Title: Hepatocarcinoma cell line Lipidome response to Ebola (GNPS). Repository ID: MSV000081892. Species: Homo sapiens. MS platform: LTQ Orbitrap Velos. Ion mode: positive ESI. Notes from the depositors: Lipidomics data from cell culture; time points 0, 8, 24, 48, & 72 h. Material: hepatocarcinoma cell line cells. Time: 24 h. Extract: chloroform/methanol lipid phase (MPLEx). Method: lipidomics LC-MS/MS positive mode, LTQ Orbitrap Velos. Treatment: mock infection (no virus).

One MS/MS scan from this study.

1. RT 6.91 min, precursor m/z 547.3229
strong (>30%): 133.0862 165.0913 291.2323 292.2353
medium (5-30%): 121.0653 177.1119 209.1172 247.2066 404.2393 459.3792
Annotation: Fragments with one fitting formula: 165.0913 C10H13O2+, 133.0862 C6H13O3+, 121.0653 C8H9O+. Formula candidates: C27H51N2O5S2+ 0.11. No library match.
